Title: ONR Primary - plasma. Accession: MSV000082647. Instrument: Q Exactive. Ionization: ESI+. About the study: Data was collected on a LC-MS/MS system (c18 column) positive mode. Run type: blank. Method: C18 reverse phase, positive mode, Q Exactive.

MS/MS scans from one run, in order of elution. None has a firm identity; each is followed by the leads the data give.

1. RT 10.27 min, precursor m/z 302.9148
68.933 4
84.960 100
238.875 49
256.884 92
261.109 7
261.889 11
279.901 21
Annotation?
Likely inorganic or metal-containing ion. Confidence 0.80.

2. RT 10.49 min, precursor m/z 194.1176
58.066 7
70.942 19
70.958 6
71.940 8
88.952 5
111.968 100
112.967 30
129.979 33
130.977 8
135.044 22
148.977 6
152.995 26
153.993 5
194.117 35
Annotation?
Formula: undetermined. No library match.

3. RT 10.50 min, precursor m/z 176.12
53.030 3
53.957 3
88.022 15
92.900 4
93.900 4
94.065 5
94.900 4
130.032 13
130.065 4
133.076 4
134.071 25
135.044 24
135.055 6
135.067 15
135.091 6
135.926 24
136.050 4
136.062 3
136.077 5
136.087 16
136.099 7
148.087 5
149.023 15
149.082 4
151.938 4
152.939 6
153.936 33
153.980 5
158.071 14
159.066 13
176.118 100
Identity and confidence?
Formula: undetermined. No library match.

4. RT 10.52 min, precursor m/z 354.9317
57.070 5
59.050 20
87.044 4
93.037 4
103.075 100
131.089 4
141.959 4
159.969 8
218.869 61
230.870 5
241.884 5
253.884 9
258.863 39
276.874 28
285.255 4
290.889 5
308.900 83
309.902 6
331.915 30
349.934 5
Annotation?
Likely inorganic or metal-containing ion. Confidence 0.80.

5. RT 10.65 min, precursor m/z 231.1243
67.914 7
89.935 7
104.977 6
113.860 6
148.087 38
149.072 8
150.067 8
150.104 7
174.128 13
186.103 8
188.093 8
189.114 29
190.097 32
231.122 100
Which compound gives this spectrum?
Formula: undetermined. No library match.

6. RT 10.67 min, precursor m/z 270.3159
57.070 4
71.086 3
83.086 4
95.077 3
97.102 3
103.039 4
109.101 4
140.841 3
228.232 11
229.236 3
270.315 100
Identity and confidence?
Formula: undetermined. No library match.

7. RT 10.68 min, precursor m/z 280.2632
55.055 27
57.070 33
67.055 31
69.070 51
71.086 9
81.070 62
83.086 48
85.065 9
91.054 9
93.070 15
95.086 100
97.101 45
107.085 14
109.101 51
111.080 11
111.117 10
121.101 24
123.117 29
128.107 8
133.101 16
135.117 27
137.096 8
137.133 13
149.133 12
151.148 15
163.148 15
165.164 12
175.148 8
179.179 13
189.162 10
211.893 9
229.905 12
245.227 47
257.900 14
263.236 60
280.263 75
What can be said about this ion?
Formula: undetermined. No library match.

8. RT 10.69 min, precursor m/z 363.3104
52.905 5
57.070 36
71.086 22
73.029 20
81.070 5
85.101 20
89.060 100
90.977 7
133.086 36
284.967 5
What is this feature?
Formula: undetermined. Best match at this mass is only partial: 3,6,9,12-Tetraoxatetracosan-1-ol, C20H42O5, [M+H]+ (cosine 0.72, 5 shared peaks).

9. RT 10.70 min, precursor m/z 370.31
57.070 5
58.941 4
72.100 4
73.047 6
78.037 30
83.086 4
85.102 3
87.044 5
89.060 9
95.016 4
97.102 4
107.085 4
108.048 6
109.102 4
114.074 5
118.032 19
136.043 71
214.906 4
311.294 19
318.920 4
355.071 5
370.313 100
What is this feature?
Formula: undetermined. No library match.

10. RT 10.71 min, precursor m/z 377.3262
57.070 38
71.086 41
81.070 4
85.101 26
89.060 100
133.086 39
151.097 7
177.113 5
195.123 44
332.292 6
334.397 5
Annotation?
Formula: undetermined. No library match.

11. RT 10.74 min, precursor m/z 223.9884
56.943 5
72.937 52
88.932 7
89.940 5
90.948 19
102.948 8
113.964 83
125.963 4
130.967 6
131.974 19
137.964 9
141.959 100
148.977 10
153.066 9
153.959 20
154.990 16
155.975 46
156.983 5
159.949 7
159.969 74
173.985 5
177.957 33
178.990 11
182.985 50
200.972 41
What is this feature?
Likely inorganic or metal-containing ion. Confidence 0.80.

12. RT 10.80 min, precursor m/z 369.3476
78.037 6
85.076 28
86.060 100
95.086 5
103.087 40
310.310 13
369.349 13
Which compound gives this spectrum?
Formula: undetermined. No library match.

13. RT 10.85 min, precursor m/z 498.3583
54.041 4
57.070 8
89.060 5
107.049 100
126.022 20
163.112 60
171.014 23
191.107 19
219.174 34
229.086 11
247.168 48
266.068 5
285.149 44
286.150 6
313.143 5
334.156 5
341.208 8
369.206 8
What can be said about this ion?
Formula: undetermined. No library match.

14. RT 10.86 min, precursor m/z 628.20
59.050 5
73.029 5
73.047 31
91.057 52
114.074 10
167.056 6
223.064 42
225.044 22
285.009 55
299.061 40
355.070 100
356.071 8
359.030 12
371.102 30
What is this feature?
Likely siloxane background ion. Confidence 0.95.

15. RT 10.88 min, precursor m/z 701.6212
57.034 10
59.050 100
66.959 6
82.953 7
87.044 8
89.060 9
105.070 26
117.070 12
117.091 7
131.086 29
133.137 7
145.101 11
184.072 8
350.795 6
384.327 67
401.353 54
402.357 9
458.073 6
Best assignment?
Formula: undetermined. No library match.

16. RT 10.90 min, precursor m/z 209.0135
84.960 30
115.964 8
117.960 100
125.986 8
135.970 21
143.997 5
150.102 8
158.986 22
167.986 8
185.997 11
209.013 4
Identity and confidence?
Likely inorganic or metal-containing ion. Confidence 0.80.
